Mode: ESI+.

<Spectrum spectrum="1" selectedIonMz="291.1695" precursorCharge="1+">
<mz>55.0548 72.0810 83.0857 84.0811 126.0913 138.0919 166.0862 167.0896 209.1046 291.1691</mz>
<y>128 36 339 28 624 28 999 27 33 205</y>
<ann>"C4H7+" "" "C6H11+" "" "C7H12NO+" "" "C9H12NO2+" "" "" "precursor"</ann>
</Spectrum>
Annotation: Best ion formula, uncertain: C16H23N2O3+. This scan alone may not settle the call. (p = 0.72). RT 3.1 min.

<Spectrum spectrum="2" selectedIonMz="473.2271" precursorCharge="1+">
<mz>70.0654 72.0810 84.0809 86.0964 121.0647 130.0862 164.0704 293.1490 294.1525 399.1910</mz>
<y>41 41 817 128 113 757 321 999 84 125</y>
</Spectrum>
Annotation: Tentative formulas, best first: C25H33N2O7+ (88% of fragment height). Under C25H33N2O7+: fragments: 399.1910 C22H27N2O5+, 293.1490 C15H21N2O4+, 164.0704 C9H10NO2+, 130.0862 C6H12NO2+, 121.0647 C8H9O+, 86.0964 C5H12N+, 84.0809 C5H10N+, 72.0810 C4H10N+, 70.0654 C4H8N+. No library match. RT 3.1 min.

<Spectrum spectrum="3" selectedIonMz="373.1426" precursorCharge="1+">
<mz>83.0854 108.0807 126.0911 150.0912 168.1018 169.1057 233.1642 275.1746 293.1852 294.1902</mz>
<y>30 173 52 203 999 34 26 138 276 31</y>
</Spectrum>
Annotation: Neutral losses: SO3 to 293.1852. Tentative formulas, best first: C16H25N2O6S+ (91% of fragment height). Top candidate: [M+H]+ of C16H24N2O6S. Under C16H25N2O6S+: fragments: 293.1852 C16H25N2O3+, 275.1746 C16H23N2O2+, 168.1018 C9H14NO2+, 150.0912 C9H12NO+, 126.0911 C7H12NO+, 108.0807 C7H10N+. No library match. RT 3.1 min.

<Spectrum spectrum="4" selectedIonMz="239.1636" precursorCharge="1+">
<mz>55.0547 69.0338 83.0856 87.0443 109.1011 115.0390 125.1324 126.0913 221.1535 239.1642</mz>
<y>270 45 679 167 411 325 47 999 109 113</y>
<ann>"C4H7+" "C4H5O+" "C6H11+" "C4H7O2+" "C8H13+" "C5H7O3+" "C9H17+" "" "C14H21O2+ (loss of H2O)" "precursor"</ann>
</Spectrum>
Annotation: Likely formula C14H22O3 ([M+H]+, ion C14H23O3+). (p = 0.70). RT 3.1 min.
Possible structures for C14H22O3 [M+H]+ (probability): 0.11 cyclohexanecarbonyl cyclohexanecarboxylate, O=C(OC(=O)C1CCCCC1)C1CCCCC1; 0.89 none of these

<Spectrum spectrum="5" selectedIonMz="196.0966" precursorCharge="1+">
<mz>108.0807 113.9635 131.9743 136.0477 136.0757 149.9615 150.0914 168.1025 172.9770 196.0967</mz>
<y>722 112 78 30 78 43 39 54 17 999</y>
<ann>"C7H10N+ (loss of C3H4O3)" "" "" "" "C8H10NO+ (loss of C2H4O2)" "" "C9H12NO+ (loss of CH2O2)" "C9H14NO2+ (loss of CO)" "" "precursor"</ann>
</Spectrum>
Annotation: Likely formula C10H13NO3 ([M+H]+, ion C10H14NO3+). (p = 0.84). RT 3.2 min.
Possible structures for C10H13NO3 [M+H]+ (probability): 0.50 3-(5-formyl-2,4-dimethyl-1H-pyrrol-3-yl)propanoic acid, Cc1[nH]c(C=O)c(C)c1CCC(=O)O; 0.07 methyl 3-(2-formyl-4-methyl-1H-pyrrol-3-yl)propanoate, COC(=O)CCc1c(C)c[nH]c1C=O; 0.06 3-(4-ethyl-5-formyl-1H-pyrrol-3-yl)propanoic acid, CCc1c(CCC(=O)O)c[nH]c1C=O; 0.37 none of these

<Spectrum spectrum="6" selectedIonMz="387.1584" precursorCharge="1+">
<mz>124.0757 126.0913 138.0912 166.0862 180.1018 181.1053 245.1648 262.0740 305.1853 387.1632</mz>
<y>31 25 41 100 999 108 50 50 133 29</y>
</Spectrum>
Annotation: Tentative formulas, best first: C17H27N2O6S+ (86% of fragment height). Top candidate: [M+H]+ of C17H26N2O6S. Under C17H27N2O6S+: peaks explained: 305.1853 C17H25N2O3+, 262.0740 C10H16NO5S+, 245.1648 C15H21N2O+, 180.1018 C10H14NO2+, 166.0862 C9H12NO2+, 138.0912 C8H12NO+. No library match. RT 3.2 min.

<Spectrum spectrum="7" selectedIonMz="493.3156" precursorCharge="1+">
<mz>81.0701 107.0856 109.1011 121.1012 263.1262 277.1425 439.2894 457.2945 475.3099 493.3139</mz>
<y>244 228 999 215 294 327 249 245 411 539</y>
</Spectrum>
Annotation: Neutral losses: 2 H2O to 457.2945. Fragments with one fitting formula: 121.1012 C9H13+, 109.1011 C8H13+, 107.0856 C8H11+, 81.0701 C6H9+. No confident formula. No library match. RT 3.2 min.

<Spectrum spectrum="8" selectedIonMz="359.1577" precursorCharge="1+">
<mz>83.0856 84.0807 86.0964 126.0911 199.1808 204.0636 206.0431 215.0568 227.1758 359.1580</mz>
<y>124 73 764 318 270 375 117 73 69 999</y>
<ann>"C6H11+" "C5H10N+" "C5H12N+" "C7H12NO+" "" "C9H11NNaO3+" "C8H9NNaO4+" "" "" "precursor"</ann>
</Spectrum>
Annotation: Likely formula C17H24N2O5 ([M+Na]+, ion C17H24N2NaO5+). This scan alone may not settle the call. (p = 0.73). RT 3.2 min.

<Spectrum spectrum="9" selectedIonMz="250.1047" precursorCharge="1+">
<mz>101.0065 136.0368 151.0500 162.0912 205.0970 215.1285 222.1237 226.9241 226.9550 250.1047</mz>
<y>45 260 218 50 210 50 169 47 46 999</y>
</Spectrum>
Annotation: Best ion formula, uncertain: C11H17NNaO4+. This scan alone may not settle the call. RT 3.2 min.

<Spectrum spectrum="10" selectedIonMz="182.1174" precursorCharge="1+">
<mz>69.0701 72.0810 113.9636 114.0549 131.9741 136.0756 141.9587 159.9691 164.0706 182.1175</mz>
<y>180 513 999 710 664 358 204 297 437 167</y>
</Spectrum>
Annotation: Composition C10H16NO2+; not identified further. May be an in-source fragment. Much of the strong signal is not assigned to this ion. RT 3.2 min.

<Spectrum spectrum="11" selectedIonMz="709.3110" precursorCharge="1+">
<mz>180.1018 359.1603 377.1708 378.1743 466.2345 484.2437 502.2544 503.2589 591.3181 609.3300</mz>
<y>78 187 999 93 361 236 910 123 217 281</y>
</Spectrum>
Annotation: Tentative formulas, best first: C41H45N2O9+ (95% of fragment height). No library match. RT 3.2 min.

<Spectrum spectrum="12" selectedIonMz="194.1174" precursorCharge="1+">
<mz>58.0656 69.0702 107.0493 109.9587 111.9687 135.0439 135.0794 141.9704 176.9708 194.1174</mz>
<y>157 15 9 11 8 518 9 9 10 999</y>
<ann>"C3H8N+" "" "" "" "" "C8H7O2+ (loss of C3H9N)" "" "" "" "precursor"</ann>
</Spectrum>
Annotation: [M]+ of C11H16NO2; best candidate, uncertain: (4-carboxyphenyl)methyl-trimethylazanium, C[N+](C)(C)Cc1ccc(C(=O)O)cc1. (p = 0.58). RT 3.2 min.
Possible structures for C11H16NO2 [M]+ (probability): 0.58 (4-carboxyphenyl)methyl-trimethylazanium, C[N+](C)(C)Cc1ccc(C(=O)O)cc1; 0.06 (3-carboxyphenyl)methyl-trimethylazanium, C[N+](C)(C)Cc1cccc(C(=O)O)c1; 0.36 none of these

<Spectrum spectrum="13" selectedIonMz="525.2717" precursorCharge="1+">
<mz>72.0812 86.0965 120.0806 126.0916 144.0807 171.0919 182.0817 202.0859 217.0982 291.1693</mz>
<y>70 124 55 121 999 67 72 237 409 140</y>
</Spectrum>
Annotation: Fragments with one fitting formula: 171.0919 C11H11N2+, 144.0807 C10H10N+, 126.0916 C7H12NO+, 120.0806 C8H10N+, 86.0965 C5H12N+, 72.0812 C4H10N+. No confident formula. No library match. RT 3.2 min.

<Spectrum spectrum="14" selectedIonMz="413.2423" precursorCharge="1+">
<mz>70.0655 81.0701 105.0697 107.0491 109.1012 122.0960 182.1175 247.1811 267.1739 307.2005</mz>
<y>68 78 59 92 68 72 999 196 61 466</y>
<ann>"C4H8N+" "C6H9+" "C8H9+" "C7H7O+" "C8H13+" "C8H12N+" "C10H16NO2+" "C15H23N2O+" "C19H23O+" "C17H27N2O3+"</ann>
</Spectrum>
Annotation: Best ion formula, uncertain: C24H33N2O4+. (p = 0.79). RT 3.2 min.

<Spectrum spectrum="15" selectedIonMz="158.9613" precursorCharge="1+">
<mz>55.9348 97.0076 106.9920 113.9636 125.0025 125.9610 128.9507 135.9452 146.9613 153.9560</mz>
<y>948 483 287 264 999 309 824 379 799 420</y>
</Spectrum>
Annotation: Likely inorganic or metal-containing ion. (p = 0.80). RT 3.2 min.

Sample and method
Species: Rattus norvegicus
Mass spectrometer: maXis
Preparation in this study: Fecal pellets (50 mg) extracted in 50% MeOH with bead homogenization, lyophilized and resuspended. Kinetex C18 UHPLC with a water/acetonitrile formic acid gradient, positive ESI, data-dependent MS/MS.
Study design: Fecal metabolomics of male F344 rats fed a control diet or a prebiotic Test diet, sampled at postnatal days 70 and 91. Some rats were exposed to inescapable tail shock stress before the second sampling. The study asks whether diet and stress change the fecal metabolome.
Material: feces
Method: C18 reverse-phase LC-MS/MS, positive polarity
Dataset: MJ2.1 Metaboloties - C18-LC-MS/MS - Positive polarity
